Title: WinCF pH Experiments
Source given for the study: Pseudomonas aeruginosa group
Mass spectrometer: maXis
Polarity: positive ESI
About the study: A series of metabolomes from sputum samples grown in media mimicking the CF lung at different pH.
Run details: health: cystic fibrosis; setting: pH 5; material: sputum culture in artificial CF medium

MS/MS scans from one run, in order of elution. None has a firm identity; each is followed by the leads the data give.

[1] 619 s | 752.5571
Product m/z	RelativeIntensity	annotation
85.1018	13.1	C6H13+
119.0848	14.4	C9H11+
121.1048	11.8
129.0854	10.8
132.1066	11.8
146.9382	10.9
146.9794	37.7
163.1449	12.4
184.0737	100.0	C5H15NO4P+
185.0045	13.7
185.0735	31.7
191.1763	10.6
213.1602	11.8
217.1987	12.3
231.0921	12.1
231.1888	10.3
322.2397	12.4
337.2749	12.1	C21H37O3+
341.3080	17.2	C24H39N+•
355.2108	11.9
361.2750	52.4	C23H37O3+
363.2908	15.4	C23H39O3+
389.3065	28.1	C25H41O3+
390.3078	22.5
392.2941	12.9
414.3089	11.6
418.3307	11.3	C26H44NO3+
430.2553	11.1
465.1369	11.6
482.5291	29.6	C32H68NO+
494.5582	17.2
522.6160	11.8
538.3832	10.3	C27H57NO7P+
613.5514	16.8	C41H73O3+
748.6265	23.9
750.6442	22.2
Ion formula probably C43H79NO7P+.

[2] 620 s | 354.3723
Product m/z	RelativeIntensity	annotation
88.0748	7.6	C4H10NO+
91.0691	5.1
95.0886	4.1
97.0975	4.2
100.0758	5.1	C5H10NO+
102.0922	14.3	C5H12NO+
107.0879	4.3
116.0699	5.4
122.9425	5.6
124.0869	4.0
130.1194	7.2
135.1164	4.3	C10H15+
140.1417	4.0
147.1141	4.7
149.0711	3.7
160.1725	5.1
160.9660	4.5
172.1678	4.3
186.1838	5.7	C11H24NO+
186.8446	4.2
207.2148	3.8
228.1310	3.6
252.1221	3.7
257.1910	3.6
284.2944	65.3	C18H38NO+ (loss of C5H10)
284.8774	3.7
285.2567	3.7
285.2982	7.9
286.3007	6.2
295.1200	3.6
301.2956	3.8
311.1638	4.5
312.3256	6.1	C20H42NO+ (loss of C3H6)
325.3225	3.6
352.3464	4.0
354.3730	100.0	precursor
C23H48NO+; most likely C23H47NO as [M+H]+. No structure assigned. Likely class: Fatty Acyls.

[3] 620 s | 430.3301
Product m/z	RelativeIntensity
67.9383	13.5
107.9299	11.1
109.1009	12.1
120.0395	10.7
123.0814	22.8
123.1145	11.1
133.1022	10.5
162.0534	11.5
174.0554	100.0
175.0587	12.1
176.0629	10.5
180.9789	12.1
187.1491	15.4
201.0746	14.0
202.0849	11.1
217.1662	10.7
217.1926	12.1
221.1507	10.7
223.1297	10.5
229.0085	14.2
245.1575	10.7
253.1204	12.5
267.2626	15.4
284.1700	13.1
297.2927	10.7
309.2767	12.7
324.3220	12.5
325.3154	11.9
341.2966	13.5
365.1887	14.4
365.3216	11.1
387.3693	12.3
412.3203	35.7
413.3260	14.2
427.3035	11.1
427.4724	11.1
Ion formula probably C27H44NO3+.

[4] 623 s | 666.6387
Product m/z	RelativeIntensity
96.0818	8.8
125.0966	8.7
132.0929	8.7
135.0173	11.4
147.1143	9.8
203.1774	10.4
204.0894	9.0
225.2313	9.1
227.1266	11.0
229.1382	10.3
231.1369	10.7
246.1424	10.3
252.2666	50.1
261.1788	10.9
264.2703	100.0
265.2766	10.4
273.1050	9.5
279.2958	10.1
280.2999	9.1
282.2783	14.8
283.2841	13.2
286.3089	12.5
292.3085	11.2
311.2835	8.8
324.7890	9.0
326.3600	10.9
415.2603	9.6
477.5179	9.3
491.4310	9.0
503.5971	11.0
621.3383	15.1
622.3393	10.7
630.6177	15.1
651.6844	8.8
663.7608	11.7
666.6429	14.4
Ion formula C42H84NO4+; adduct and structure open. A better scan would help confirm this.

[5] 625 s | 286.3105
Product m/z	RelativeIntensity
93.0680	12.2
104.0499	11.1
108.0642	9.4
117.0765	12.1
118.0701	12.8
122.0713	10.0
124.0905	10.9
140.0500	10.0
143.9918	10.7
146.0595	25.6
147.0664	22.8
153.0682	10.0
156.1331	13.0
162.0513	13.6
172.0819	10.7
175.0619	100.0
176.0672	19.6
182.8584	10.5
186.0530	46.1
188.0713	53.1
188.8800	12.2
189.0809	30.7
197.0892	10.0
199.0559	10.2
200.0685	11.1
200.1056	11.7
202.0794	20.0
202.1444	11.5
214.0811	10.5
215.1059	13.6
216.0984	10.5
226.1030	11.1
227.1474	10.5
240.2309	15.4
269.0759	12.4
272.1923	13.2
Ion formula probably C18H40NO+. Some main peaks are unassigned, so the spectrum may be mixed.

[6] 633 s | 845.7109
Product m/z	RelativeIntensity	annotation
95.0519	4.5
104.1007	3.6
125.0041	5.1
131.9376	5.1
135.0912	4.1	C8H11N2+
146.9793	4.0
151.1463	3.6
184.0732	100.0	C5H15NO4P+
185.0798	8.9	C9H13O4+
186.0756	5.5
204.0851	3.6
231.1254	3.9
264.2668	3.7
265.2649	4.2	C17H33N2+
281.0592	4.2
367.1633	3.8
391.2880	3.7
467.5709	4.8
468.5213	3.9
494.5666	14.5	C34H72N+
495.5637	4.6	C33H71N2+
502.4245	4.0
522.5978	8.5	C36H76N+
550.5073	4.6
551.4965	3.7
605.5539	4.9
618.6183	3.8
641.5901	3.7
648.6584	4.2
704.6491	4.0
782.5831	3.9
786.6599	4.8
843.6667	5.4
843.8322	3.8
843.8770	4.0
845.7068	12.5	precursor
Ion formula probably C48H98N2O7P+. Likely class: Glycerophospholipids.

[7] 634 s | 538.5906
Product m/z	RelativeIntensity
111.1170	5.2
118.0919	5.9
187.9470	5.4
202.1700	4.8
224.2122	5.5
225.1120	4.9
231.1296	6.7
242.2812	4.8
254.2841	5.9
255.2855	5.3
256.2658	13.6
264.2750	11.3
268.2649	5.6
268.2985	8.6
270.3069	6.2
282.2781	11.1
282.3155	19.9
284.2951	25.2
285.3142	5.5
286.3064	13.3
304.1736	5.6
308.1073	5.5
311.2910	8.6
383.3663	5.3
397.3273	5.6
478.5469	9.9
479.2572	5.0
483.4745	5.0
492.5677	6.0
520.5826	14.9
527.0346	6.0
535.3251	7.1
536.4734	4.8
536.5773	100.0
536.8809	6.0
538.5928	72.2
Ion formula probably C36H76NO+.

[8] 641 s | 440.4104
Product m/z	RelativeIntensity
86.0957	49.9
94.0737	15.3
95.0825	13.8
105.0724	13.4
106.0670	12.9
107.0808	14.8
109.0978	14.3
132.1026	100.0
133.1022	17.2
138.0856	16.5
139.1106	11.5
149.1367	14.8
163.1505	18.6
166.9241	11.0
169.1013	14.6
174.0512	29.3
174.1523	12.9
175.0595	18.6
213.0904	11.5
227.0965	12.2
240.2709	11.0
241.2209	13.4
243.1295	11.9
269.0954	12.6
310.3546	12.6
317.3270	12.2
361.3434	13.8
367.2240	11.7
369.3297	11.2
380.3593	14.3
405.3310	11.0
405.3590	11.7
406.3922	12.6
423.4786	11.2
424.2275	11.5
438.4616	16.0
Ion formula probably C27H54NO3+. Some main peaks are unassigned, so the spectrum may be mixed.

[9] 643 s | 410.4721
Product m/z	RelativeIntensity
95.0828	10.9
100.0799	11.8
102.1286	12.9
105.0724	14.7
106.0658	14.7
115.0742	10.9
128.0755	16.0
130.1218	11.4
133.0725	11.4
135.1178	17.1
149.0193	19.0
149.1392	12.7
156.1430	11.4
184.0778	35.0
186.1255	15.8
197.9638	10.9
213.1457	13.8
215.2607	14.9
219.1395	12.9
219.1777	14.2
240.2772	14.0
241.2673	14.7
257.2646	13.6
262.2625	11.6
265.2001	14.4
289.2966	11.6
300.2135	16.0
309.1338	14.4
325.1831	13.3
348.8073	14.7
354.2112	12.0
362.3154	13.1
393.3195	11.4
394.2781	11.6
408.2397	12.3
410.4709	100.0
Ion formula probably C28H60N+. A better scan would help confirm this. Some main peaks are unassigned, so the spectrum may be mixed.

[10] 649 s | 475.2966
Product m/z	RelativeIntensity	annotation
86.0966	9.1
95.0827	9.2
98.9954	11.2
107.0827	12.2
110.0715	9.6
111.0455	11.0
120.0773	12.9
124.0337	8.9
132.1018	9.1
149.0662	9.9
162.1053	12.4
170.0564	10.3
173.1341	9.4
204.0904	11.2
251.0464	100.0	C12H12O4P+
251.1003	12.7
251.7307	9.1
252.0478	17.6
256.2927	9.6
263.1997	10.3
269.0560	9.1
307.1090	72.1	C16H20O4P+
308.1091	16.9
308.7524	10.3
313.2184	9.8
333.0874	10.1
349.2746	11.8
355.0715	11.2
363.1720	44.1	C20H28O4P+
364.1788	21.9	C20H29O4P+•
419.2364	9.9	C24H36O4P+ (loss of C4H8)
429.3689	15.7
431.3438	9.6
472.4657	9.9
472.5030	25.8
473.3889	11.8
Ion formula probably C28H44O4P+.
Possible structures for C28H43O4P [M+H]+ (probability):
- 0.29 CC(C)(C)CC(C)(C)c1ccc(OP(=O)(O)Oc2ccc(C(C)(C)CC(C)(C)C)cc2)cc1
- 0.12 bis(4-tert-butylphenyl) 2-ethylhexyl phosphate, CCCCC(CC)COP(=O)(Oc1ccc(C(C)(C)C)cc1)Oc1ccc(C(C)(C)C)cc1
- 0.08 bis(2,4-ditert-butylphenyl) hydrogen phosphate, CC(C)(C)c1ccc(OP(=O)(O)Oc2ccc(C(C)(C)C)cc2C(C)(C)C)c(C(C)(C)C)c1
- 0.51 other

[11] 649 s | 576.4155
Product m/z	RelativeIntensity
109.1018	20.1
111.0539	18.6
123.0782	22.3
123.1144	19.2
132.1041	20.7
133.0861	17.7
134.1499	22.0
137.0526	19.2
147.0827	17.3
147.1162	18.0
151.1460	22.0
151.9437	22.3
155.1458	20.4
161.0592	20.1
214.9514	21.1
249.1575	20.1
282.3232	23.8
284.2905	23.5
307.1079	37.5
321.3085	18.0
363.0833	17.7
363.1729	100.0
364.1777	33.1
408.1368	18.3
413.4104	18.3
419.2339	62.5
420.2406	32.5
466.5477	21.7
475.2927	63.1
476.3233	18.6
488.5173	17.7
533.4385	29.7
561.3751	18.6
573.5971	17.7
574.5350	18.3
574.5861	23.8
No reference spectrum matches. No confident formula. Small ions: 147.1162 C11H15+, 133.0861 C6H13O3+, 109.1018 C8H13+. Possible markers: 133.0861 (polyethylene glycol unit).

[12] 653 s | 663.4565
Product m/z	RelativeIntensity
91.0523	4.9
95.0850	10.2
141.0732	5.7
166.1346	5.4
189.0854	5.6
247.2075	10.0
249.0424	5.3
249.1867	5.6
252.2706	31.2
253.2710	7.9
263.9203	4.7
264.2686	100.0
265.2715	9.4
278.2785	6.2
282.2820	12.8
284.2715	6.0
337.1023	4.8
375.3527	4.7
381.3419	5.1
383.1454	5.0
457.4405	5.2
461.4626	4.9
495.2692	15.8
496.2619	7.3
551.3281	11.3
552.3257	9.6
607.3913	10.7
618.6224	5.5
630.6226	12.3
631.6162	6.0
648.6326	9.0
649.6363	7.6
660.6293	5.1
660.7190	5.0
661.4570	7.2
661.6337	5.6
Ion formula C42H64O4P+; adduct and structure open. A better scan would help confirm this. Some main peaks are unassigned, so the spectrum may be mixed.

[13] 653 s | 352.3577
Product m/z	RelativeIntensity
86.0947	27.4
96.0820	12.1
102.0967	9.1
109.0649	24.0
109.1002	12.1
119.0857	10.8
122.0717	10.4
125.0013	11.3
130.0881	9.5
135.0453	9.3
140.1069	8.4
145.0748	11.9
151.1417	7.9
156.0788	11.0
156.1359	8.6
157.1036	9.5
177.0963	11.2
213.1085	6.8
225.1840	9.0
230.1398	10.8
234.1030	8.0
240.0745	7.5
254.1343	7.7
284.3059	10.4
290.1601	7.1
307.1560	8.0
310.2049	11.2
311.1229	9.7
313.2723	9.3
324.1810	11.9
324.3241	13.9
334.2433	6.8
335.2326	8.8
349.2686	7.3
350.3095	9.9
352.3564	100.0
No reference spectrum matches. No confident formula. Small ions: 119.0857 C9H11+.

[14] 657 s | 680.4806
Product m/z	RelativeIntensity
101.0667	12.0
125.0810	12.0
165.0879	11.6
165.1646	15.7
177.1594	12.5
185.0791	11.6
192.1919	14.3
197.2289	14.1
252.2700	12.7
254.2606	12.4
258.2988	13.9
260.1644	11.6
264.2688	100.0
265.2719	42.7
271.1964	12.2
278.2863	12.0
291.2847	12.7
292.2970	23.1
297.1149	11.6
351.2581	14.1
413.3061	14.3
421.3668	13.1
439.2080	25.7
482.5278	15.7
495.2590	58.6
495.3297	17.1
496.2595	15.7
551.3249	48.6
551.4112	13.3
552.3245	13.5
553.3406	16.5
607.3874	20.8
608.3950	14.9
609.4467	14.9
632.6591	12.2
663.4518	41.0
Ion formula probably C42H67NO4P+. A better scan would help confirm this.

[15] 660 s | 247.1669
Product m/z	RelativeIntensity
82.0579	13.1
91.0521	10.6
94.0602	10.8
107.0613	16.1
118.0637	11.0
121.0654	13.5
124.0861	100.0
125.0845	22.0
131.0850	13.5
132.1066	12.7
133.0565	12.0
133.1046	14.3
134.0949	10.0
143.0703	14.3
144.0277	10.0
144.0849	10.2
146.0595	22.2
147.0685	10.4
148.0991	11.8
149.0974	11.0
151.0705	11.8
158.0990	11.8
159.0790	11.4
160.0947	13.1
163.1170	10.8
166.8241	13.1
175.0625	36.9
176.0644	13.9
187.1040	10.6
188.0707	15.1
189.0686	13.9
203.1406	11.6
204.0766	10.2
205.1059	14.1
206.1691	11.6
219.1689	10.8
Ion formula probably C12H19N6+. The call may need more than this one scan. Some main peaks are unassigned, so the spectrum may be mixed.

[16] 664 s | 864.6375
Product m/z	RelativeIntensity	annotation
124.0891	10.4
148.1188	10.9
184.0729	28.8	C9H12O4+•
216.0428	12.6
227.2162	12.1
236.0100	10.0
264.2671	20.3	C18H34N+
266.2866	10.5
267.2691	9.8	C18H35O+
287.2308	12.8
302.3005	12.8
320.1481	11.3	C17H22NO5+
437.3343	10.7
482.5257	10.2
494.5672	17.1	C34H72N+
494.6524	12.1
495.4396	12.8	C31H59O4+
522.5226	99.3	C34H68NO2+
523.5283	14.7
540.5349	100.0	C34H70NO3+
540.6492	12.4
541.5360	39.2
542.5322	17.9
545.5207	10.5
564.5070	10.0
575.5428	10.4	C38H71O3+
577.5195	11.9	C37H69O4+
580.5256	11.1	C36H70NO4+
603.5358	13.9
605.5484	16.0	C39H73O4+
682.6469	10.7
702.6147	12.1	C45H82O5+•
720.7450	10.4
729.5772	12.2
742.5959	10.5
782.5880	10.5	C45H82O10+•
Probably Hex2Cer 34:0;O2, C46H89NO13, as [M+H]+.
